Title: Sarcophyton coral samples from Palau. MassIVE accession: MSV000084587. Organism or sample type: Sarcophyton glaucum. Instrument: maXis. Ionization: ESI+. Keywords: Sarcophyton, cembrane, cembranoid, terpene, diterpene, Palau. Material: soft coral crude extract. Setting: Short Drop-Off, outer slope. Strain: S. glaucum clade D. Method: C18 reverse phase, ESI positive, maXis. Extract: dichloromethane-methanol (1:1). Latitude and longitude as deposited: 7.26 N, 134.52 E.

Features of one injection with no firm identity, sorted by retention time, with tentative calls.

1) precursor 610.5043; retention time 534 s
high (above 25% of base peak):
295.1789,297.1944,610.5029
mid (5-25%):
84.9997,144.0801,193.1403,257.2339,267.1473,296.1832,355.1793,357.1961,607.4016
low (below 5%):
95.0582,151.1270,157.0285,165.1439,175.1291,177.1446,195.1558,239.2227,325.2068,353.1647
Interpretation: No confident match or formula.

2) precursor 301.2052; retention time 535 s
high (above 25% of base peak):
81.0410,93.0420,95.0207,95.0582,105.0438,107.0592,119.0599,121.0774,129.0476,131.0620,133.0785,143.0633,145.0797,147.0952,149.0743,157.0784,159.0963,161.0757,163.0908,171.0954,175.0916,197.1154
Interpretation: No annotation.

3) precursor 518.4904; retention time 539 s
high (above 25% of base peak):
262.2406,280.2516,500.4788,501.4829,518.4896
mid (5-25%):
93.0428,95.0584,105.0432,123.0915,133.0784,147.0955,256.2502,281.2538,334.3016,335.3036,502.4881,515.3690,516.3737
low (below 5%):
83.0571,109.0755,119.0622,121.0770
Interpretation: Mass differences fit H2O to 500.4788. Fragments with one fitting formula: 123.0915 C7H11N2+.

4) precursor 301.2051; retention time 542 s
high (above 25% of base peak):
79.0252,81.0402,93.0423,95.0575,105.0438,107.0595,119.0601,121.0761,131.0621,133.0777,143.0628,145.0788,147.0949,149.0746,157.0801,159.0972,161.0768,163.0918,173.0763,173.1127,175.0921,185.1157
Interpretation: Unassigned.

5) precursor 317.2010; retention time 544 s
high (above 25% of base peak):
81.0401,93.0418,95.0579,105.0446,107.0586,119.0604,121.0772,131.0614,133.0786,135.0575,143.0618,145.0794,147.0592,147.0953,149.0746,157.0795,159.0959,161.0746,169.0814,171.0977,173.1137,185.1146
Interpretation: Fragments with one fitting formula: 119.0604 C7H7N2+, 105.0446 C6H5N2+.

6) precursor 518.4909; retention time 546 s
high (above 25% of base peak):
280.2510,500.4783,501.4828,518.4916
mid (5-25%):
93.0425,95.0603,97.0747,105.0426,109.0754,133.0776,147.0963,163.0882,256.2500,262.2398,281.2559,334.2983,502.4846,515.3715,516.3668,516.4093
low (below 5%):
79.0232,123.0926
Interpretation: Mass differences fit H2O to 500.4783. Fragments with one fitting formula: 95.0603 C5H7N2+.

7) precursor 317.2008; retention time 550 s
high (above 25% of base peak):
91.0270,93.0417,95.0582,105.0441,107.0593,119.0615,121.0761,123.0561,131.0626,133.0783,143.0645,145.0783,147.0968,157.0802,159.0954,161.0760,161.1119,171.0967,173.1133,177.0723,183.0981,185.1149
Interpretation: Fragments with one fitting formula: 105.0441 C6H5N2+.

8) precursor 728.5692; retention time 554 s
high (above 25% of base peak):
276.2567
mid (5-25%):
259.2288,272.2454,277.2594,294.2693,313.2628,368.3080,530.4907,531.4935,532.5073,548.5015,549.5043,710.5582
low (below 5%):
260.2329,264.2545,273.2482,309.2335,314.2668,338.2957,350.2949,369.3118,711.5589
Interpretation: Best ion formula, uncertain: C41H78NO9+. This scan alone may not settle the call. Much of the strong signal is not assigned to this ion.

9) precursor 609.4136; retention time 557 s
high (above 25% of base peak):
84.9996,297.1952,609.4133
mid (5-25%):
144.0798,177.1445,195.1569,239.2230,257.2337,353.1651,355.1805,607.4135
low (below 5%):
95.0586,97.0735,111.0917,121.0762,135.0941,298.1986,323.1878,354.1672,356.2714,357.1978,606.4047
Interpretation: Fragments with one fitting formula: 111.0917 C6H11N2+.

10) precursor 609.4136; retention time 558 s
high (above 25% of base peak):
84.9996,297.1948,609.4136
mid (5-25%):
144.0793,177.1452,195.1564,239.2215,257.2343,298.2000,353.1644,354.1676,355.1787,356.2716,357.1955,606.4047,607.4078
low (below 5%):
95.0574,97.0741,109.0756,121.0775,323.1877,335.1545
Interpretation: Fragments with one fitting formula: 109.0756 C6H9N2+.

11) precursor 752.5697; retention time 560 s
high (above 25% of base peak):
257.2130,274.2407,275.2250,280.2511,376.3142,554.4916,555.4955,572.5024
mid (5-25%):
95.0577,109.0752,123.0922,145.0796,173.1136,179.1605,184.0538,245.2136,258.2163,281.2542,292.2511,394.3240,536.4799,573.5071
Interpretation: Best ion formula, uncertain: C43H78NO9+. This ion alone may not settle the call.

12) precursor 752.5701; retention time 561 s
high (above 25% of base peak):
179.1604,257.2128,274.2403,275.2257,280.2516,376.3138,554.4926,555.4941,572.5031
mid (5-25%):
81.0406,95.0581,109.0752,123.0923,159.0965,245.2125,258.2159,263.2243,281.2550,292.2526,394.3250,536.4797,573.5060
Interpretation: Best ion formula, uncertain: C43H78NO9+. This ion alone may not settle the call.

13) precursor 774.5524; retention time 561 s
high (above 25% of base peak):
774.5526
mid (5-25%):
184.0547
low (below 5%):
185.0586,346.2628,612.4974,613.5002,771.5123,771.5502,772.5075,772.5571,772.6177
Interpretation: Best ion formula, uncertain: C43H77NNaO9+. This scan alone may not settle the call.

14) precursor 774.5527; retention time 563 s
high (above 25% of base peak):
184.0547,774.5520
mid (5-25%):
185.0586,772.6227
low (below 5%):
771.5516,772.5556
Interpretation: Best ion formula, uncertain: C43H77NNaO9+. This scan alone may not settle the call.

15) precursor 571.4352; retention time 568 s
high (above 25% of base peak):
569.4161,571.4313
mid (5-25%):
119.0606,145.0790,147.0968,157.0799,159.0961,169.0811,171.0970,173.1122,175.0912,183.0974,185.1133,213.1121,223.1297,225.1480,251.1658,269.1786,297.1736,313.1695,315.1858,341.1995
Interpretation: Fragments with one fitting formula: 119.0606 C7H7N2+.

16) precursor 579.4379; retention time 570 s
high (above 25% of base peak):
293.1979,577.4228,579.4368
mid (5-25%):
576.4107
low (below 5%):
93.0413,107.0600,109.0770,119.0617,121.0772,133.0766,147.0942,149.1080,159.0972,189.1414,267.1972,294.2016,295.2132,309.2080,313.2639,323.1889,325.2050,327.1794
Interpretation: Fragments with one fitting formula: 107.0600 C6H7N2+.

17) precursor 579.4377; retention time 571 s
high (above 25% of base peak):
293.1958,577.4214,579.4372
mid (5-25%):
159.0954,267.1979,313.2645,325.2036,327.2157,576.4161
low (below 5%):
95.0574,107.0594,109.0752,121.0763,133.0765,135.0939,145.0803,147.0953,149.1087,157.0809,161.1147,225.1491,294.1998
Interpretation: Unassigned.

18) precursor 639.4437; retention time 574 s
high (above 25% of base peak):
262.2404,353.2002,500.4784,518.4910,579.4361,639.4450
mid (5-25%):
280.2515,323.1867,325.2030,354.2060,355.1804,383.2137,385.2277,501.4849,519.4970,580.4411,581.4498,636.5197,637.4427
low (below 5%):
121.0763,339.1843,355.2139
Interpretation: Unknown.

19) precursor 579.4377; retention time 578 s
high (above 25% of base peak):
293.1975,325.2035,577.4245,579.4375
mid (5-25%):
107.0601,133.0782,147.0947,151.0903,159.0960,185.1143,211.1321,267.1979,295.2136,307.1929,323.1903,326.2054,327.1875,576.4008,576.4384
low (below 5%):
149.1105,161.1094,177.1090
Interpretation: Fragments with one fitting formula: 107.0601 C6H7N2+.

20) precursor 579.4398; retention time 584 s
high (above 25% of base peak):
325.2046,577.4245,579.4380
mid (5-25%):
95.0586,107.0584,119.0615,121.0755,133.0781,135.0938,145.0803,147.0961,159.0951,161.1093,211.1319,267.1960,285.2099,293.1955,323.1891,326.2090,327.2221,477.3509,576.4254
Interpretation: Unknown.

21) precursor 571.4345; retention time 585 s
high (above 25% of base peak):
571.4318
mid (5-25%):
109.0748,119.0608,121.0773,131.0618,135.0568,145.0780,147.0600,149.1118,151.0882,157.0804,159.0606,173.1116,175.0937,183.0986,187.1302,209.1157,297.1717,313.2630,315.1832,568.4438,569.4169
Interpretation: Fragments with one fitting formula: 119.0608 C7H7N2+.

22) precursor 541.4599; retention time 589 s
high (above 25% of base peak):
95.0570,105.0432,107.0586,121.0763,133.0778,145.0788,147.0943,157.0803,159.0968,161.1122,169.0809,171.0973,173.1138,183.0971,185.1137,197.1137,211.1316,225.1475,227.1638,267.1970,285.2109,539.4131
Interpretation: Unassigned.
